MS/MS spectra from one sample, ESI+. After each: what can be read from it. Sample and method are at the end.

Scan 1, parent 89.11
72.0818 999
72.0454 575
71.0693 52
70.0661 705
By mass alone: 72.0818 C4H10N+. RT = 1772 s

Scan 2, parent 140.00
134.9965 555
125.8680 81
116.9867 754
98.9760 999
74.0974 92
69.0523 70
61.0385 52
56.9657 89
Reads as inorganic or metal-containing ion. RT = 1779 s

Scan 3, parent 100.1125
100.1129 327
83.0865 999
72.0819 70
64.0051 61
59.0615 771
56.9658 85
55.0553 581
By mass alone: 83.0865 C6H11+, 72.0819 C4H10N+, 55.0553 C4H7+. RT = 1783 s

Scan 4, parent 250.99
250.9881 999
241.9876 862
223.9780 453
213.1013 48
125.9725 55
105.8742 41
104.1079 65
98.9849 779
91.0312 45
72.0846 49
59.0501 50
Reads as inorganic or metal-containing ion. RT = 1788 s

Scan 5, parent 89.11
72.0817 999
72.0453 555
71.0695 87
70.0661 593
By mass alone: 72.0817 C4H10N+. RT = 1793 s

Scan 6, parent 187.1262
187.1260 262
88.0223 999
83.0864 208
By mass alone: 83.0864 C6H11+. RT = 1803 s

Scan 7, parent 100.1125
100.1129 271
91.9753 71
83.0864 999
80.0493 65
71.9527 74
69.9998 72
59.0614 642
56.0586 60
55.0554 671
By mass alone: 83.0864 C6H11+, 55.0554 C4H7+. RT = 1804 s

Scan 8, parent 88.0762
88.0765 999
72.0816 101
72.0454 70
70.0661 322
By mass alone: 72.0816 C4H10N+, 72.0454 C3H6NO+, 70.0661 C4H8N+. Commonly read as 70.0661 (proline immonium), though other structures fit. RT = 1807 s

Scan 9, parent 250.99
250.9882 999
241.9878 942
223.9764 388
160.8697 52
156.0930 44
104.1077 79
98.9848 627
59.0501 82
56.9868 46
Reads as inorganic or metal-containing ion. RT = 1810 s

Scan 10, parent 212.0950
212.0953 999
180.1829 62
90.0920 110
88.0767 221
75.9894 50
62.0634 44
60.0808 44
By mass alone: 90.0920 C4H12NO+, 88.0767 C4H10NO+, 60.0808 C3H10N+. RT = 1811 s

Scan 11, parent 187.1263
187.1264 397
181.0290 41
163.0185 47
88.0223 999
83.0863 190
By mass alone: 83.0863 C6H11+. RT = 1824 s

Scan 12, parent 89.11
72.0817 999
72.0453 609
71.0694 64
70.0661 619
By mass alone: 72.0817 C4H10N+. RT = 1825 s

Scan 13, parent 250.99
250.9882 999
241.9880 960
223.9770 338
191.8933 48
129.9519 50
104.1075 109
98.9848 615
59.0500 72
Reads as inorganic or metal-containing ion. RT = 1831 s

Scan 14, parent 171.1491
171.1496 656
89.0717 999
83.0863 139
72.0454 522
By mass alone: 89.0717 C3H9N2O+, 83.0863 C6H11+, 72.0454 C3H6NO+. RT = 1831 s

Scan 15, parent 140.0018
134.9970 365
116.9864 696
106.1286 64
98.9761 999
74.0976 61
Reads as inorganic or metal-containing ion. RT = 1843 s

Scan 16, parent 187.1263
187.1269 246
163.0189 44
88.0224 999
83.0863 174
By mass alone: 83.0863 C6H11+. RT = 1846 s

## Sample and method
Organism: Caulobacter_sp
Mass spectrometer: Q Exactive
Preparation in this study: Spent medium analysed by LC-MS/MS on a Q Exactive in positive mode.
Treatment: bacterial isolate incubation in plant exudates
Strain: URHA0033
Material: spent medium
Method: Q Exactive, positive mode, LC-MS/MS
Dataset: Avena isolates exudates uptake
